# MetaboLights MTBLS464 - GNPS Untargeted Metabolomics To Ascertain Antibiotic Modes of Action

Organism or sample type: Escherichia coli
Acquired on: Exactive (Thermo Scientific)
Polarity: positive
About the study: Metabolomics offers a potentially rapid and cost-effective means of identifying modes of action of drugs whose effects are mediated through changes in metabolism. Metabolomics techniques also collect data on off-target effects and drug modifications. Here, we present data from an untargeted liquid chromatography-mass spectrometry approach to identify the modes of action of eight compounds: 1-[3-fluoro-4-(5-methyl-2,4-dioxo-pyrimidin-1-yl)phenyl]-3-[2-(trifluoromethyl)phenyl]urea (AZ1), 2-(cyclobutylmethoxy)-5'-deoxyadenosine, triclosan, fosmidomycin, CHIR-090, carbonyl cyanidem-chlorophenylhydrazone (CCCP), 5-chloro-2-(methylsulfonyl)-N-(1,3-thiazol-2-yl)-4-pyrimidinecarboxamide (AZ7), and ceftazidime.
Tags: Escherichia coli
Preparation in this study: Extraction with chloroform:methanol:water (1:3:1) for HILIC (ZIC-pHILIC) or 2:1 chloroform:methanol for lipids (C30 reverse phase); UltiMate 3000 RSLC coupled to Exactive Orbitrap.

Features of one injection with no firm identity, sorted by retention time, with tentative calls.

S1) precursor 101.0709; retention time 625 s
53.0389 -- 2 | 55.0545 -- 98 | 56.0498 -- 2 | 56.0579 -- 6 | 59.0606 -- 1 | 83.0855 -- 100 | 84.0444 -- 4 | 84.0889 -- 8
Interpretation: Best ion formula, uncertain: C4H9N2O+.

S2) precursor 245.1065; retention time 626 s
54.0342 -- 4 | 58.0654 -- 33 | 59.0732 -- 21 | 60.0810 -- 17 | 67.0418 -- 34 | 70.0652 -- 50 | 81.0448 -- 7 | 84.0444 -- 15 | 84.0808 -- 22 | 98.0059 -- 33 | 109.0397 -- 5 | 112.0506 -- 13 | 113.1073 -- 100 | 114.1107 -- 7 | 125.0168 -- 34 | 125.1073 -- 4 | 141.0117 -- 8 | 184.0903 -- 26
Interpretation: Formula candidates: C9H17N4O2S+, score 0.57. Top candidate: [M+H]+ of C9H16N4O2S. If C9H17N4O2S+: assigned ions: 184.0903 C8H14N3S+, 141.0117 C5H5N2OS+, 125.1073 C7H13N2+, 125.0168 C5H5N2S+, 113.1073 C6H13N2+, 112.0506 C4H6N3O+, 109.0397 C5H5N2O+, 98.0059 C4H4NS+, 84.0808 C5H10N+, 84.0444 C4H6NO+, 81.0448 C4H5N2+, 70.0652 C4H8N+, 60.0810 C3H10N+, 58.0654 C3H8N+, 54.0342 C3H4N+. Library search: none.

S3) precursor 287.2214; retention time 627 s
53.0025 -- 4 | 55.0545 -- 19 [C4H7+] | 57.0338 -- 2 | 57.0702 -- 3 | 69.0699 -- 100 [C5H9+] | 70.0652 -- 8 | 70.0733 -- 7 | 83.0855 -- 5 [C6H11+] | 84.0444 -- 4 | 84.0808 -- 5 | 108.0556 -- 19 | 111.0665 -- 2 | 111.1168 -- 3 | 122.0348 -- 4 | 127.0326 -- 2 | 136.0505 -- 18 | 139.0613 -- 2 | 154.0612 -- 2
Interpretation: [M+H]+ of C16H30O4; best candidate, uncertain: 2,2,4-Trimethyl-1,3-pentadienol diisobutyrate, CC(C)C(=O)OCC(C)(C)C(OC(=O)C(C)C)C(C)C. (p = 0.65).
Ranked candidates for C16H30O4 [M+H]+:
- 2,2,4-Trimethyl-1,3-pentadienol diisobutyrate, CC(C)C(=O)OCC(C)(C)C(OC(=O)C(C)C)C(C)C, p=0.65
- 2,4,4-trimethylpentane-1,3-diyl bis(2-methylpropanoate), CC(C)C(=O)OCC(C)C(OC(=O)C(C)C)C(C)(C)C, p=0.04
- none of these, p=0.31

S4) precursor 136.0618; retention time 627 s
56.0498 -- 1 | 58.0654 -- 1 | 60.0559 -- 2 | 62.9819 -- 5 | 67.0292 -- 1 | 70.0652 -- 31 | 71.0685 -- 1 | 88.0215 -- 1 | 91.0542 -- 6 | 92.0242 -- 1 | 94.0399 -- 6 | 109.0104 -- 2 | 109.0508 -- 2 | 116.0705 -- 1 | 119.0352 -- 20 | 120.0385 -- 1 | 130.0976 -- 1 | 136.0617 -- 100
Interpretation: Losses from the precursor: NH3 to 119.0352. Fragments with one fitting formula: 119.0352 C5H3N4+, 109.0508 C4H5N4+, 94.0399 C4H4N3+, 91.0542 C7H7+, 70.0652 C4H8N+. Possible markers: 91.0542 (benzyl or tropylium), 70.0652 (proline immonium). No confident formula. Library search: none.

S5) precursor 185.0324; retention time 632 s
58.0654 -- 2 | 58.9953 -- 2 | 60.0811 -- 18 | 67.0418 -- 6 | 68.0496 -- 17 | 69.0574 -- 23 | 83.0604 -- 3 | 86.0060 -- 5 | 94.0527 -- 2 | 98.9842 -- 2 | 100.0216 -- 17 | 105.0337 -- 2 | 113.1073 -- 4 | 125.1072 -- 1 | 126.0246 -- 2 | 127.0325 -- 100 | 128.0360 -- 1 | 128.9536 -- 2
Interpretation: No confident formula. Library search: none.

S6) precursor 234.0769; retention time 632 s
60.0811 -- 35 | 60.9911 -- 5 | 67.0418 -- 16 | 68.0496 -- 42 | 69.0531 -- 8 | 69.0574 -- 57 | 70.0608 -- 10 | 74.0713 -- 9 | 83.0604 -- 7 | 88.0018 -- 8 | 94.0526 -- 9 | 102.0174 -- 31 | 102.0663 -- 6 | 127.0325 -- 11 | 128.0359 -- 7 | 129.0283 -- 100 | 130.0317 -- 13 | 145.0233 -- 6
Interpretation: Composition C7H17NNaO4S+; not identified further. Another ion of the same compound would help confirm this.

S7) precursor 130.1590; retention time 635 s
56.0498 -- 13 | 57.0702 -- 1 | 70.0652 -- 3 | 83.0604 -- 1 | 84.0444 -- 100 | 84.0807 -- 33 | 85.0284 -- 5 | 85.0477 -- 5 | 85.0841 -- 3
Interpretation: Best ion formula, uncertain: C8H20N+. This spectrum alone may not be enough to confirm it. Much of the strong signal is not assigned to this ion.

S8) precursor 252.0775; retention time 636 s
60.0810 -- 3 | 127.0325 -- 6 [C5H7N2S+] | 149.0143 -- 1 | 165.0094 -- 13 [C5H6N2NaOS+] | 170.0746 -- 38 [C7H12N3S+] | 171.0782 -- 4 | 178.0409 -- 100 [C6H9N3NaS+] | 179.0449 -- 6 | 180.0369 -- 3
Interpretation: [M+Na]+ of C9H15N3O2S; best candidate, uncertain: Ergothioneine, C[N+](C)(C)C(Cc1cnc([S-])[nH]1)C(=O)O. Another ion of the same compound would help confirm this. (p = 0.68)
